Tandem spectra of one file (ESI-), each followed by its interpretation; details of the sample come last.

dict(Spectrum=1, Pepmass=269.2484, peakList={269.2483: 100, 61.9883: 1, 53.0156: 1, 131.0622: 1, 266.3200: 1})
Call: Composition C17H33O2-; not identified further. Collision energy 27.5.

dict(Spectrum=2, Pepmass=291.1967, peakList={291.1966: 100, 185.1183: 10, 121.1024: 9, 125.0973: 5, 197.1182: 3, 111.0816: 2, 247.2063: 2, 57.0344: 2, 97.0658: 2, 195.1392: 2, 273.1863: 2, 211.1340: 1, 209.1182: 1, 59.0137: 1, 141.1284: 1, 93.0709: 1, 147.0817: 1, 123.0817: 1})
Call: Likely the lipid FA 18:4;O (C18H28O3, [M-H]-). Collision energy 27.5.

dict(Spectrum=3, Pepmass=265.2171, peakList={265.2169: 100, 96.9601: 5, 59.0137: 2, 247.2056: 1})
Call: Composition C17H29O2-; not identified further. Collision energy 27.5.

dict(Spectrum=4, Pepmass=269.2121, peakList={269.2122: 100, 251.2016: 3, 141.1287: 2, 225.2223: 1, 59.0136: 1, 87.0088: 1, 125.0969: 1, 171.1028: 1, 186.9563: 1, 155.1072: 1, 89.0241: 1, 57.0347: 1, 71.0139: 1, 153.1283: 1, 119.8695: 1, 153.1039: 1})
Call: Tentatively 9-Oxohexadecanoic acid, CCCCCCCC(=O)CCCCCCCC(=O)O (C16H30O3, [M-H]-). Class: Fatty Acyls. Collision energy 27.5.
Structure candidates for C16H30O3 [M-H]-, most likely first: 9-Oxohexadecanoic acid, CCCCCCCC(=O)CCCCCCCC(=O)O (0.52); 11-Oxohexadecanoic acid, CCCCCC(=O)CCCCCCCCCC(=O)O (0.06); other (0.42)

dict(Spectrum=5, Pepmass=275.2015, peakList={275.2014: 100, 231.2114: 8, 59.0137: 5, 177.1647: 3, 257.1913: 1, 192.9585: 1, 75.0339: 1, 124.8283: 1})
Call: Composition C18H27O2-; not identified further. Collision energy 27.5.

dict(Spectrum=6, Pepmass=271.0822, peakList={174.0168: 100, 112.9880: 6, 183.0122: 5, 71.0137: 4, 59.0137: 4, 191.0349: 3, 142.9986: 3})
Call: Main product ions: 112.9880 C4HO4-, 71.0137 C3H3O2-. Likely formula C12H16O7 ([M-H]-, ion C12H15O7-). Collision energy 27.5.

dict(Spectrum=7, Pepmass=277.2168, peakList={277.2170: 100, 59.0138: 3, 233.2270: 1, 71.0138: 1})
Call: Peaks explained: 71.0138 C3H3O2-, 59.0138 C2H3O2-. Likely formula C18H30O2 ([M-H]-, ion C18H29O2-). Collision energy 27.5.

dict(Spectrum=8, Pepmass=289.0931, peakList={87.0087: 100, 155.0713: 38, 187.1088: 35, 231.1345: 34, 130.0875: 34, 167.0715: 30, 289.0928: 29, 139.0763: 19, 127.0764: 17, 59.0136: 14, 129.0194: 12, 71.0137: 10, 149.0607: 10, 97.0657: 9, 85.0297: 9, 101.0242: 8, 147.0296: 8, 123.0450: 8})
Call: Main product ions: 167.0715 C9H11O3-, 155.0713 C8H11O3-, 139.0763 C8H11O2-, 87.0087 C3H3O3-. Likely formula C12H18O8 ([M-H]-, ion C12H17O8-). Collision energy 27.5.

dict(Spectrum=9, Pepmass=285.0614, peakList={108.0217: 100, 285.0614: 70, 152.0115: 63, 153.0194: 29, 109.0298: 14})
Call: [M-H]- of C12H14O8; a weak lead is O=C(O)c1cc(OC2OCC(O)C(O)C2O)ccc1O or something close to it. Collision energy 27.5.
Structure candidates for C12H14O8 [M-H]-, most likely first: O=C(O)c1cc(OC2OCC(O)C(O)C2O)ccc1O (0.41); 2,3-dihydroxybenzoic acid, O=C(O)c1cccc(OC2OCC(O)C(O)C2O)c1O (0.04); other (0.55)

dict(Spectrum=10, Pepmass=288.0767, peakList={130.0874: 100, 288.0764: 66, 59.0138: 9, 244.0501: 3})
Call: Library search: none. Ranked ion formulas (unconfirmed): C8H20NO6P2- (score 0.27, explains 61%). Low-mass fragments fit 130.0874 C6H12NO2-, 59.0138 C2H3O2-. Collision energy 27.5.

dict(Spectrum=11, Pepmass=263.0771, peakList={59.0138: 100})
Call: Likely formula C10H16O8 ([M-H]-, ion C10H15O8-). Collision energy 27.5.

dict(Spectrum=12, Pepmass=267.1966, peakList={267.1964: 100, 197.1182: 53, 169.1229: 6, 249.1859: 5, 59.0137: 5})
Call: Main product ions: 249.1859 C16H25O2-, 197.1182 C11H17O3-, 169.1229 C10H17O2-. A weak lead: FA 16:2;O, C16H28O3, [M-H]-. Collision energy 27.5.

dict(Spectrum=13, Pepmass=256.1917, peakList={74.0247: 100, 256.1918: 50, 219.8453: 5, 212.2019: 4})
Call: Fragments: 212.2019 C13H26NO-, 74.0247 C2H4NO2-. A weak lead: FA 12:0 amide of glycine, C14H27NO3, [M-H]-. Collision energy 27.5.

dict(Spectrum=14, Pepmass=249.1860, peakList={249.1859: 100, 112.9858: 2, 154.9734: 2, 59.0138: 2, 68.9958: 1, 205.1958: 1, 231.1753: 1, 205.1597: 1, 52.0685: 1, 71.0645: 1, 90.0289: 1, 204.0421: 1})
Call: Composition C16H25O2-; not identified further. Collision energy 27.5.

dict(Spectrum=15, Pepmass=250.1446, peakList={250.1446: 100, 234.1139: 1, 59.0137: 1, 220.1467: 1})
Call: [M-H]- of C14H21NO3; a weak lead is 2,6-Di-tert-butyl-4-nitrophenol, CC(C)(C)c1cc([N+](=O)[O-])cc(C(C)(C)C)c1O or something close to it. Collision energy 27.5.
Structure candidates for C14H21NO3 [M-H]-, most likely first: 2,6-Di-tert-butyl-4-nitrophenol, CC(C)(C)c1cc([N+](=O)[O-])cc(C(C)(C)C)c1O (0.47); 2,4-di-tert-butyl-6-nitrophenol, CC(C)(C)c1cc([N+](=O)[O-])c(O)c(C(C)(C)C)c1 (0.33); other (0.20)

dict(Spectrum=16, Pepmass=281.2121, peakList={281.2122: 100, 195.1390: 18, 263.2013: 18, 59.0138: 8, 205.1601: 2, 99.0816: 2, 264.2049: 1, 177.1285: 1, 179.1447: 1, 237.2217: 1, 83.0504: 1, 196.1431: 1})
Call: Fragment formulas: 205.1601 C14H21O-, 195.1390 C12H19O2-, 99.0816 C6H11O-, 59.0138 C2H3O2-. A weak lead: FA 17:2;O, C17H30O3, [M-H]-. Collision energy 27.5.

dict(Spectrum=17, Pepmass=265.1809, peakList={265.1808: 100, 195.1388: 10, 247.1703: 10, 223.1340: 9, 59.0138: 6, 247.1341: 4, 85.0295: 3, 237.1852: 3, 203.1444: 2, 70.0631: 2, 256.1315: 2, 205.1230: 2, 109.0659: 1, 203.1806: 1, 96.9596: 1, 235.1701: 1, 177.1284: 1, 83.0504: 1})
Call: A weak lead: FA 16:3;O, C16H26O3, [M-H]-. Collision energy 27.5.

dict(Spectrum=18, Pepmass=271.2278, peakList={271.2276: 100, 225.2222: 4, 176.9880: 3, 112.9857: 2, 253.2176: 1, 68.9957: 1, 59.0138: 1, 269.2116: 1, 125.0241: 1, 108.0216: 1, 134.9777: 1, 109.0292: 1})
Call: Fragment formulas: 253.2176 C16H29O2-, 225.2222 C15H29O-, 59.0138 C2H3O2-. Composition C16H31O3-; not identified further. Collision energy 27.5.

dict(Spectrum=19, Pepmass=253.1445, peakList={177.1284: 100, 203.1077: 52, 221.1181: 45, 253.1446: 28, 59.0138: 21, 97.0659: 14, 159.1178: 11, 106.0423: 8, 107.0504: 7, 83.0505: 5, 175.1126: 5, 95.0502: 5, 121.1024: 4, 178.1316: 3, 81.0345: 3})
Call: A weak lead: FA 13:3;O2 methyl ester, C14H22O4, [M-H]-. Collision energy 27.5.

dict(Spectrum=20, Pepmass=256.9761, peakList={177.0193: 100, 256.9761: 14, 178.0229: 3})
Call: Likely formula C9H6O7S ([M-H]-, ion C9H5O7S-). Collision energy 27.5.
Structure candidates for C9H6O7S [M-H]-, most likely first: (7-hydroxy-2-oxochromen-6-yl) hydrogen sulfate, O=c1ccc2cc(OS(=O)(=O)O)c(O)cc2o1 (0.16); other (0.84)

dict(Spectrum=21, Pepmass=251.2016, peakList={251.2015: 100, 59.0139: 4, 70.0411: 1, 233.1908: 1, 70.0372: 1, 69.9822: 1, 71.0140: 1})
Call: Assigned ions: 233.1908 C16H25O-, 71.0140 C3H3O2-, 59.0139 C2H3O2-. A weak lead: FA 16:2, C16H28O2, [M-H]-. Collision energy 27.5.

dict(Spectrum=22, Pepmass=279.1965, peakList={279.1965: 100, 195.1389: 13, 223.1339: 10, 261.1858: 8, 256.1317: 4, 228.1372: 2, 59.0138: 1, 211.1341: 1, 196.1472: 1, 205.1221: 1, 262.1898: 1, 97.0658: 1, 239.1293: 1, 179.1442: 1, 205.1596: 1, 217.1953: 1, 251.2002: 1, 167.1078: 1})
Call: Assigned ions: 223.1339 C13H19O3-, 211.1341 C12H19O3-, 195.1389 C12H19O2-, 179.1442 C12H19O-, 97.0658 C6H9O-, 59.0138 C2H3O2-. Likely the lipid FA 17:3;O (C17H28O3, [M-H]-). Collision energy 27.5.

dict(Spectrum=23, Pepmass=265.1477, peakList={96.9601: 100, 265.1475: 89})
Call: Likely Dodecyl sulfate, CCCCCCCCCCCCOS(=O)(=O)O or a close isomer (C12H26O4S, [M-H]-). Class: Organic sulfuric acids and derivatives. Collision energy 27.5.
Structure candidates for C12H26O4S [M-H]-, most likely first: Dodecyl sulfate, CCCCCCCCCCCCOS(=O)(=O)O (0.71); other (0.29)

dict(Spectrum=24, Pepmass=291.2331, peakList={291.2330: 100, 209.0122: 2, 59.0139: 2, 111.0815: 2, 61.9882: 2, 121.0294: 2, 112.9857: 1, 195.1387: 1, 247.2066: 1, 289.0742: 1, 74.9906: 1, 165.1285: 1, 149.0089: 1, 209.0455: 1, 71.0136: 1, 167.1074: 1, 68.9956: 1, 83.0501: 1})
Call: Assigned ions: 111.0815 C7H11O-, 59.0139 C2H3O2-. Best ion formula, uncertain: C19H31O2-. Collision energy 27.5.

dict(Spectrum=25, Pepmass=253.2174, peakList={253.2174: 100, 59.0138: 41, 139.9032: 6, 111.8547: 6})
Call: Likely formula C16H30O2 ([M-H]-, ion C16H29O2-). Collision energy 27.5.
Structure candidates for C16H30O2 [M-H]-, most likely first: 11Z-Tetradecenyl acetate, CCC=CCCCCCCCCCCOC(C)=O (0.30); 12-methyltridec-11-enyl acetate, CC(=O)OCCCCCCCCCCC=C(C)C (0.04); other (0.66)

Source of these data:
Study organism: Boehmeria nivea
Instrument: Q Exactive
Study: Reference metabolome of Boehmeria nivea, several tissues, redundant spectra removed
